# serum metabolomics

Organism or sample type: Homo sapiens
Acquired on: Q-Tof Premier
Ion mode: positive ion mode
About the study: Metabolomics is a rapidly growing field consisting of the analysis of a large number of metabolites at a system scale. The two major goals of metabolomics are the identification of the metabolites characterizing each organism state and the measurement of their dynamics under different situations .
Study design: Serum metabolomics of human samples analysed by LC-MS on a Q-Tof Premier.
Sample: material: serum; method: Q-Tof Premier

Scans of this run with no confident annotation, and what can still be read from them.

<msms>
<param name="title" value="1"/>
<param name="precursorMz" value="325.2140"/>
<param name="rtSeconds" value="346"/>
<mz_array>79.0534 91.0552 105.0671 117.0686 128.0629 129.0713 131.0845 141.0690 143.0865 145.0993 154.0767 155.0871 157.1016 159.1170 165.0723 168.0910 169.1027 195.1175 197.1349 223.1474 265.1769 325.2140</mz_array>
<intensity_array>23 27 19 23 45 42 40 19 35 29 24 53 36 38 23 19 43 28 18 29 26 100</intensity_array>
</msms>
Fragments with one fitting formula: 143.0865 C11H11+, 129.0713 C10H9+, 91.0552 C7H7+. Commonly read as 91.0552 (benzyl or tropylium), though other structures fit.

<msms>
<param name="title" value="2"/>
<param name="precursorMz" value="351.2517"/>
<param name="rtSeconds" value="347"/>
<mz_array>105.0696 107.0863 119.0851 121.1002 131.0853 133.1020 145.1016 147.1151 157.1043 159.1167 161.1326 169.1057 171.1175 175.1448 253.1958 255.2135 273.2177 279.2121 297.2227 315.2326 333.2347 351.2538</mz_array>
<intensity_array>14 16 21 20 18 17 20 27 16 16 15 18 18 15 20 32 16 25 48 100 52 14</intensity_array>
<label>"C8H9+" "C8H11+" "C9H11+" "" "C10H11+" "C10H13+" "C11H13+" "" "" "C12H15+" "C12H17+" "" "C13H15+" "" "C19H25+ (C2H10O4 lost)" "C19H27+ (C2H8O4 lost)" "" "C21H27+ (H8O4 lost)" "C21H29O+ (3 H2O lost)" "C21H31O2+ (2 H2O lost)" "" "C21H35O4+ precursor"</label>
</msms>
Ion C21H35O4+, likely [M+H]+ of C21H34O4; structure open. Estimated probability 0.86.

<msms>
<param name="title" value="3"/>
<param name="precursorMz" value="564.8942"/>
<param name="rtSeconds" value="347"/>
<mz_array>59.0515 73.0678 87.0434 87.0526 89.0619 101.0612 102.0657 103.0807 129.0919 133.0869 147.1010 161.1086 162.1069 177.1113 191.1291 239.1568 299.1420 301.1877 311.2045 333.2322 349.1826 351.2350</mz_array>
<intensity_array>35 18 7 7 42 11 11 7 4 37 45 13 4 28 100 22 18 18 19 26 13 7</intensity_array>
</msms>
Fragments with one fitting formula: 102.0657 C3H8N3O+, 101.0612 C5H9O2+, 87.0434 C4H7O2+.

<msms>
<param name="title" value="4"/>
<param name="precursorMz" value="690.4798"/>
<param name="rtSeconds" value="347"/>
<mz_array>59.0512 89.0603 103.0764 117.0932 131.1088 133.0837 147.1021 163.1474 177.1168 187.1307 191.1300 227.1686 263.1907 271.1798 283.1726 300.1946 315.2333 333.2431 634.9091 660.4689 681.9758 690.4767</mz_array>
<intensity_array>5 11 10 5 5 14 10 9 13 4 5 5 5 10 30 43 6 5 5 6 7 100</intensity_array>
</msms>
Precursor loses CH2O to 660.4689. Fragments with one fitting formula: 89.0603 C4H9O2+. Commonly read as 89.0603 (polyethylene glycol unit), though other structures fit.

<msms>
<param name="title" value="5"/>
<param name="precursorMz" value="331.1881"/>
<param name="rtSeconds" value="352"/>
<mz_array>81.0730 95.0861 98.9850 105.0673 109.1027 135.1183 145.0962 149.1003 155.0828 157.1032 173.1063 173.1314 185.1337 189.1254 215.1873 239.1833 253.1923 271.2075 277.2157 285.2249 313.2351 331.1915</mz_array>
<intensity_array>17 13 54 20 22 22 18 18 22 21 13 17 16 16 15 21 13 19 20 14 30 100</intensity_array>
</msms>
Tentative composition C20H27O4+. This spectrum alone may not be enough to confirm it.

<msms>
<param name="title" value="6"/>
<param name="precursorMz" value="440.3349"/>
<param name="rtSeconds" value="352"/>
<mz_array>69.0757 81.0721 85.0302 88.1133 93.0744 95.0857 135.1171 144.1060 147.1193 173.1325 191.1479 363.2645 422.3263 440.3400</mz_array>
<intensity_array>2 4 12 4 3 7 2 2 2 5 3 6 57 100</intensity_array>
<label>"" "" "" "C5H14N+" "" "C7H11+" "C10H15+" "" "" "C13H17+" "" "" "C25H44NO4+ (H2O lost)" "C25H46NO5+ precursor"</label>
</msms>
Tentative composition C25H46NO5+. Estimated probability 0.78.

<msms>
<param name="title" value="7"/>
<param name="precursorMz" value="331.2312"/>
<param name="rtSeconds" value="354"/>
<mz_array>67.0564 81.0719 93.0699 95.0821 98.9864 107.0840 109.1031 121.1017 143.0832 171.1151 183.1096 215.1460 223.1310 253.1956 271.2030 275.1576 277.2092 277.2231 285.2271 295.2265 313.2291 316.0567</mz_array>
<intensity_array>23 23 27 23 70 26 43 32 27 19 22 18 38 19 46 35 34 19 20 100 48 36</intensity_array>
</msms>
Precursor loses CH2O2 to 285.2271. Fragments with one fitting formula: 121.1017 C9H13+.

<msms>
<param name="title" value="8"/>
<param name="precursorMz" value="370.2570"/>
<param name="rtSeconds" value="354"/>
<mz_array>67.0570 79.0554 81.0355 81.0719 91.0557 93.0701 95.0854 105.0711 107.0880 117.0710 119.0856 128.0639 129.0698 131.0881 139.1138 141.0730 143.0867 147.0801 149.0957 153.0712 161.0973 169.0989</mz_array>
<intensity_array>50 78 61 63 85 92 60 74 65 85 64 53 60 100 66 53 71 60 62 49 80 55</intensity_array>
<label>"" "C6H7+" "" "" "C7H7+" "C7H9+" "C7H11+" "C8H9+" "" "C9H9+" "C9H11+" "" "C10H9+" "" "" "" "C11H11+" "C10H11O+" "C10H13O+" "C12H9+" "C11H13O+" ""</label>
</msms>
The ion is C20H36NO5+. Estimated probability 1.00.

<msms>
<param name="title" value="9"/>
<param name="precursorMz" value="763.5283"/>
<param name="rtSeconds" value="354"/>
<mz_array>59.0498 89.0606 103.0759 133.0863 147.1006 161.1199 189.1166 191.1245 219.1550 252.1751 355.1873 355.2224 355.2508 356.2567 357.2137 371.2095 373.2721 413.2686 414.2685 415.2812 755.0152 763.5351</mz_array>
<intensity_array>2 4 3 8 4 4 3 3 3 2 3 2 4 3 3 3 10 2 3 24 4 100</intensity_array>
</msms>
Fragments with one fitting formula: 89.0606 C4H9O2+, 59.0498 C3H7O+. Commonly read as 89.0606 (polyethylene glycol unit), though other structures fit.

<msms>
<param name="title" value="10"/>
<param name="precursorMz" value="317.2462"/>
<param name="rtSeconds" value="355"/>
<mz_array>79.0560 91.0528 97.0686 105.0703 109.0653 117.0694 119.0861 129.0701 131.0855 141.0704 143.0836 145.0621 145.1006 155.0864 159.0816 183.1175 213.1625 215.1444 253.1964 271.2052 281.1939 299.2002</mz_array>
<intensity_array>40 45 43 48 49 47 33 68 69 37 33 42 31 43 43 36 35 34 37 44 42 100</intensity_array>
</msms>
The ion is C21H33O2+.

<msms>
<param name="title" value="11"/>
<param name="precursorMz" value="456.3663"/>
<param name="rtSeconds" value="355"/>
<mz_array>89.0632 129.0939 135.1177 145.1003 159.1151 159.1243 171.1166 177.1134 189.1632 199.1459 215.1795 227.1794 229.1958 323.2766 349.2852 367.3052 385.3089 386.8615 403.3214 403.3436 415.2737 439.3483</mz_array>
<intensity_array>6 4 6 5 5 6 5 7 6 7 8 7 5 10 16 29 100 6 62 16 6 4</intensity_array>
<label>"" "" "C10H15+" "" "" "" "C13H15+" "" "C14H21+" "" "C16H23+" "C17H23+" "C17H25+" "C24H35+" "" "" "C26H41O2+ (H9NO3 lost)" "" "C26H43O3+ (2 H2O + NH3 lost)" "C23H47O5+ (C3H3N lost)" "" ""</label>
</msms>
[M+NH4]+ of C26H46O5; a weak lead is CC(O)C(O)CCC(C)C1CCC2C3C(O)CC4CC(O)CCC4(C)C3CC(O)C12C or something close to it. Likely class: Steroids and steroid derivatives. Estimated probability 0.51.
Possible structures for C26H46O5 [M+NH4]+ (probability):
  CC(O)C(O)CCC(C)C1CCC2C3C(O)CC4CC(O)CCC4(C)C3CC(O)C12C 0.30
  CC(CCC(O)CCO)C1CCC2C3C(O)CC4CC(O)CCC4(C)C3CC(O)C12C 0.25
  other 0.45

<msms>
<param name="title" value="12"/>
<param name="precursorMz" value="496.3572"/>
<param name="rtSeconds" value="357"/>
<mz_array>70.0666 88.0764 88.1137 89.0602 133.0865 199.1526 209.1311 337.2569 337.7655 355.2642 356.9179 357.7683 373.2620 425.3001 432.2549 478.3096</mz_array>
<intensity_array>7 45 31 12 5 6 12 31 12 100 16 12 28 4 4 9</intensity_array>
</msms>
Fragments with one fitting formula: 89.0602 C4H9O2+, 88.1137 C5H14N+, 88.0764 C4H10NO+, 70.0666 C4H8N+.

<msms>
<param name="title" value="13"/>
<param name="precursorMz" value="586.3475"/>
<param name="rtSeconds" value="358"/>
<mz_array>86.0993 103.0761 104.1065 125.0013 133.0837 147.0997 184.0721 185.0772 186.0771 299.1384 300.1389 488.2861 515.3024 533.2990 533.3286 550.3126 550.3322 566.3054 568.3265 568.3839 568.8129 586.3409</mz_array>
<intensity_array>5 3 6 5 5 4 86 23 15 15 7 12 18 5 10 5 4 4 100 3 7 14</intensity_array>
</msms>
Tentative composition C30H53NO8P+.

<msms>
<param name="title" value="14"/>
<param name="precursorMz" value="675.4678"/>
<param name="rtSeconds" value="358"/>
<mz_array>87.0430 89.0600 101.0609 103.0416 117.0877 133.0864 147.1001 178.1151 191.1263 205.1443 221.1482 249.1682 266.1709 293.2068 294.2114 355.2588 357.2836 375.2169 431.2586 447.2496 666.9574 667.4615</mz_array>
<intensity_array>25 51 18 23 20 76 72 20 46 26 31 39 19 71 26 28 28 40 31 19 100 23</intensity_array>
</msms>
Fragments with one fitting formula: 89.0600 C4H9O2+, 87.0430 C4H7O2+. Commonly read as 89.0600 (polyethylene glycol unit), though other structures fit.

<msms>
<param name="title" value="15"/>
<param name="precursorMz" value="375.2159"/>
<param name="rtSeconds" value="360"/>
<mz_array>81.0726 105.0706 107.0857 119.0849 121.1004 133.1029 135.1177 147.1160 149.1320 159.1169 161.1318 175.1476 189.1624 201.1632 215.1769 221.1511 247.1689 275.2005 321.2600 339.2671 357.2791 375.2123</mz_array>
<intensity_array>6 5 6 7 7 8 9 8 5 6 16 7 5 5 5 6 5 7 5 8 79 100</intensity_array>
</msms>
Tentative composition C20H32NaO5+. This ion alone may not settle the call.

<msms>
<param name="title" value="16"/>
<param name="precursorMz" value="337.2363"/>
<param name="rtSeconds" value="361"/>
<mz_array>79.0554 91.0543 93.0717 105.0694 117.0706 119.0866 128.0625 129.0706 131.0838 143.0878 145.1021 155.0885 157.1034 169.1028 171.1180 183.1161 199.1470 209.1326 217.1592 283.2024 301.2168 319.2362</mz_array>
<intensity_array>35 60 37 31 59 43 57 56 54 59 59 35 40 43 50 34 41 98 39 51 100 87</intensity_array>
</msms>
Precursor loses 2 H2O to 301.2168. Fragments with one fitting formula: 145.1021 C11H13+, 129.0706 C10H9+, 119.0866 C9H11+, 117.0706 C9H9+, 79.0554 C6H7+.

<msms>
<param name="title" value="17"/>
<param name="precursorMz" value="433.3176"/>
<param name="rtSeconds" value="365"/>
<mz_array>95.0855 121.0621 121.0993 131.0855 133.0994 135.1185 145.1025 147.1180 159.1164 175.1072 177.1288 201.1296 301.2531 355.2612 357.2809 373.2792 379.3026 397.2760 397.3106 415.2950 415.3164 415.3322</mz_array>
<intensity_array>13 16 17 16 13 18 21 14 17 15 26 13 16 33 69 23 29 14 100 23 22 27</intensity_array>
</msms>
Fragments with one fitting formula: 147.1180 C11H15+, 145.1025 C11H13+, 135.1185 C10H15+.

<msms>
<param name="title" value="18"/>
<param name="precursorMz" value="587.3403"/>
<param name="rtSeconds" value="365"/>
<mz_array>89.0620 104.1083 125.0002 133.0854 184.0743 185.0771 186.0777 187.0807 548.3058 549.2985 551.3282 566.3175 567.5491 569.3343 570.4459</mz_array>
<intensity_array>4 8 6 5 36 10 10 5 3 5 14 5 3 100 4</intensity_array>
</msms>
Precursor loses H2O to 569.3343. Fragments with one fitting formula: 104.1083 C5H14NO+.

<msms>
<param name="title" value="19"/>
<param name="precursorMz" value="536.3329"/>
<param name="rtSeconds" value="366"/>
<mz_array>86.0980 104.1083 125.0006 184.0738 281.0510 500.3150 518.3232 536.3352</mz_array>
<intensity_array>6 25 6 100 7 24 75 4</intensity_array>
<label>"C5H12N+" "C5H14NO+" "C2H6O4P+" "C5H15NO4P+" "" "C26H47NO6P+ (2 H2O lost)" "C26H49NO7P+ (H2O lost)" "C26H51NO8P+ precursor"</label>
</msms>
Tentatively the lipid LPC 18:2;O (C26H50NO8P, [M+H]+). Estimated probability 0.92.

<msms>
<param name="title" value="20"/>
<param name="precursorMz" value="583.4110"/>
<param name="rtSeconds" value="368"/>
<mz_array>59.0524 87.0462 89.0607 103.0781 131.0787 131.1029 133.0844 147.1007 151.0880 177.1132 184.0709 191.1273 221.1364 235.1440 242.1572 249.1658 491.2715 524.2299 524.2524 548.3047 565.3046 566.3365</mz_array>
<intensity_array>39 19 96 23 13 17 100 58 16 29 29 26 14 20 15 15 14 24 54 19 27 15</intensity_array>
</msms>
Fragments with one fitting formula: 89.0607 C4H9O2+. Commonly read as 89.0607 (polyethylene glycol unit), though other structures fit.

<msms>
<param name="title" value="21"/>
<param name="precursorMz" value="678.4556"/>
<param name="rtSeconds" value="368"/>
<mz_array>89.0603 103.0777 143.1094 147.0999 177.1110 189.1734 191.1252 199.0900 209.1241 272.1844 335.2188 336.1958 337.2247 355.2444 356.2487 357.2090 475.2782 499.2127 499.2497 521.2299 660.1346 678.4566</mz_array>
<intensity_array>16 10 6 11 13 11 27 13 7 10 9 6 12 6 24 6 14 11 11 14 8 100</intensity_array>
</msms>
Fragments with one fitting formula: 89.0603 C4H9O2+. Commonly read as 89.0603 (polyethylene glycol unit), though other structures fit.

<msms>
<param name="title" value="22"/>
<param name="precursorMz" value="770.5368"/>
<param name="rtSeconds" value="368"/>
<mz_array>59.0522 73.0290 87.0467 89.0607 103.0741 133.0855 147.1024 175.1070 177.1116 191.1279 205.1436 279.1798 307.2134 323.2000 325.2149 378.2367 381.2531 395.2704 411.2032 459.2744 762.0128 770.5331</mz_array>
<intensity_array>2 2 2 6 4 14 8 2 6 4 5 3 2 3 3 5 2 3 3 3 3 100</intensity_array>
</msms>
Fragments with one fitting formula: 89.0607 C4H9O2+, 73.0290 C3H5O2+. Commonly read as 89.0607 (polyethylene glycol unit), though other structures fit.
